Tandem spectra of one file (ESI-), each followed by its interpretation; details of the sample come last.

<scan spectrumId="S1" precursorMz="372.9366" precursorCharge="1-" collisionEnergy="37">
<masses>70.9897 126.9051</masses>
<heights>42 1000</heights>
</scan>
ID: Likely inorganic or metal-containing ion. (p = 0.65). RT = 56.4 min

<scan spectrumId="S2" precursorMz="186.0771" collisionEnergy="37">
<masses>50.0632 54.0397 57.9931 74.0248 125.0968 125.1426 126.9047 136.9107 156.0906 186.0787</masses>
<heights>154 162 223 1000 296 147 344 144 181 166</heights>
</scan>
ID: Best ion formula, uncertain: C8H12NO4-. RT = 56.5 min

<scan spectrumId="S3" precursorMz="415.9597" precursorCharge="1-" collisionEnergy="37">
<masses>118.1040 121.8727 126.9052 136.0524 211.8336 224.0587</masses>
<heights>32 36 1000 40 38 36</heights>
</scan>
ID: Likely inorganic or metal-containing ion. (p = 0.65). RT = 56.4 min

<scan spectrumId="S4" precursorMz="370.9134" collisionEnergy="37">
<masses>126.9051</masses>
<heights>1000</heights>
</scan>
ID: Likely inorganic or metal-containing ion. (p = 0.65). RT = 56.4 min

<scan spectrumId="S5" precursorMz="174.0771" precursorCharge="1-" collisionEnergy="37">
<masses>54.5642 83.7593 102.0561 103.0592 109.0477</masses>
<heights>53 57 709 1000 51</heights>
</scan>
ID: Likely formula C7H13NO4 ([M-H]-, ion C7H12NO4-). Much of the strong signal is not assigned to this ion. RT = 56.7 min

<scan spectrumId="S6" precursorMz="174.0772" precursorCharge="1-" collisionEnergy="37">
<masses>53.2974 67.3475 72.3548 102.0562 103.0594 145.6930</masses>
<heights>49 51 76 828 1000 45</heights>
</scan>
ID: Likely formula C7H13NO4 ([M-H]-, ion C7H12NO4-). Much of the strong signal is not assigned to this ion. RT = 56.3 min

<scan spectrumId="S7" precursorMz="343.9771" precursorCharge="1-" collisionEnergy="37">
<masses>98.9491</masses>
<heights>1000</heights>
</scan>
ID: Likely inorganic or metal-containing ion. (p = 0.65). RT = 56.4 min

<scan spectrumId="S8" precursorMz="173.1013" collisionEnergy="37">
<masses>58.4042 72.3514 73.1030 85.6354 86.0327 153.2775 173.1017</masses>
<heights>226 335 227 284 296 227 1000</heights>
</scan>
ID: Composition C8H14NO3-; not identified further. What was isolated is the M+1 isotope of that ion. RT = 56.3 min

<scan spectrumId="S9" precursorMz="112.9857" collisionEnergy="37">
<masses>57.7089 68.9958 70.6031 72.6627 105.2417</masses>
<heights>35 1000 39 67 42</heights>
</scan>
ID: Likely formula C2HF3O2 ([M-H]-, ion C2F3O2-). A better scan would help confirm this. (p = 0.92). RT = 56.7 min.
Chance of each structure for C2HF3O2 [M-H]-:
  Trifluoroacetic acid, O=C(O)C(F)(F)F, p=0.45
  2,2-difluoro-2-hydroxyacetyl fluoride, O=C(F)C(O)(F)F, p=0.09
  3,3,4-trifluorodioxetane, FC1OOC1(F)F, p=0.04
  none of these, p=0.42
Assigned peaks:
  68.9958 CF3-

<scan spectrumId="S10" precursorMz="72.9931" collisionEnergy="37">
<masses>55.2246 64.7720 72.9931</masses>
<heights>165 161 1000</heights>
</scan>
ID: Best ion formula, uncertain: C2HO3-. May be an in-source fragment. RT = 56.7 min

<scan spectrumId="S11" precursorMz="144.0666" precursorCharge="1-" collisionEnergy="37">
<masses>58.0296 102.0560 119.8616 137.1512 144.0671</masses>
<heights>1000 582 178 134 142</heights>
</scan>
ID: Tentatively 4-acetamidobutanoate, CC(=O)NCCCC(=O)O or a related isomer (C6H11NO3, [M-H]-). Class: Carboxylic acids and derivatives. (p = 0.57). RT = 56.2 min.
Chance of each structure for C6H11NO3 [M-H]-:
  4-acetamidobutanoate, CC(=O)NCCCC(=O)O, p=0.48
  2-acetamidobutanoic acid, CCC(NC(C)=O)C(=O)O, p=0.08
  none of these, p=0.44
Assigned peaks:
  58.0296 C2H4NO-
  102.0560 C4H8NO2-
  144.0671 C6H10NO3- (precursor)

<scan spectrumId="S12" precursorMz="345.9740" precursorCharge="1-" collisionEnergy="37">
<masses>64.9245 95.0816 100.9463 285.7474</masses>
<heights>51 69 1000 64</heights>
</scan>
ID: Likely inorganic or metal-containing ion. (p = 0.65). RT = 56.2 min

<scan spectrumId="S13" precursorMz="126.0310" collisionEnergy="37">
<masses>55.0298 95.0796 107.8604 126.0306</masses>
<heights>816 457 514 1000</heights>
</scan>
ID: Likely formula C4H5N3O2 ([M-H]-, ion C4H4N3O2-). The spectrum may be mixed. RT = 56.2 min

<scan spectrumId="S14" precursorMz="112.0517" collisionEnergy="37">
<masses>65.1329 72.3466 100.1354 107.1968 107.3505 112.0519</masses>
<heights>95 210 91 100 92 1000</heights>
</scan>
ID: Best ion formula, uncertain: C4H6N3O-. A better scan would help confirm this. RT = 56.7 min

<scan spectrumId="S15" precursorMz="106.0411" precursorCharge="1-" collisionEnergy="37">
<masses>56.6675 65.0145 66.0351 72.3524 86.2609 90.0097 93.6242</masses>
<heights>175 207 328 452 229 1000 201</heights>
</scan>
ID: Composition C5H4N3-; not identified further. (p = 0.99). RT = 56.2 min.
Assigned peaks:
  65.0145 C3HN2-
  66.0351 C4H4N-
  90.0097 C4N3-

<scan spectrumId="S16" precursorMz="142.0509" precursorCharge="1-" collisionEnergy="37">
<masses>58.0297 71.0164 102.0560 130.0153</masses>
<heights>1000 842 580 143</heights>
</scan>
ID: Likely formula C6H9NO3 ([M-H]-, ion C6H8NO3-). (p = 0.74). RT = 56.6 min.
Chance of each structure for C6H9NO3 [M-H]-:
  1-acetylazetidine-2-carboxylic acid, CC(=O)N1CCC1C(=O)O, p=0.34
  2R-amino-4S-hydroxy-5-hexynoic acid, C#CC(O)CC(N)C(=O)O, p=0.06
  none of these, p=0.60
Assigned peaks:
  58.0297 C2H4NO-

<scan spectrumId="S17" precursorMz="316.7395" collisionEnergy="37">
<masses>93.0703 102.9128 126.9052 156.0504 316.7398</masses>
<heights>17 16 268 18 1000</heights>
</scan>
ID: Likely inorganic or metal-containing ion. (p = 0.65). RT = 56.6 min

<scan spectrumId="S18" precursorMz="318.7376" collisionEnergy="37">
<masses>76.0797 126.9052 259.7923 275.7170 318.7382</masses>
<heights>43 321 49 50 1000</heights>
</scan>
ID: Likely inorganic or metal-containing ion. (p = 0.65). RT = 56.5 min

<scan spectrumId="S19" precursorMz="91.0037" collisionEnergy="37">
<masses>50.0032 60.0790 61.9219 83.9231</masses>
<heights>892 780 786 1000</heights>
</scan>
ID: Best ion formula, uncertain: C2H3O4-. A better scan would help confirm this. RT = 56.5 min

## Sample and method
Species: Mus musculus
Mass spectrometer: Thermo Q Exactive Plus Orbitrap
Preparation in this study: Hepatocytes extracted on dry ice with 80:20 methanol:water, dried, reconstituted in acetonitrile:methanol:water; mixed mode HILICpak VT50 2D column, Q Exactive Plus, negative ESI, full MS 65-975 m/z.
Genotype: GLS2 knockout
Treatment: 5 mM glutamine resupply after glutamine-free medium
Time: 60 min after glutamine
Material: primary hepatocytes
This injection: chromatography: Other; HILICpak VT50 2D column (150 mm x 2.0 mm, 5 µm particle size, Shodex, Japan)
Project: GLS2KO vs WT mouse hepatocytes
Repository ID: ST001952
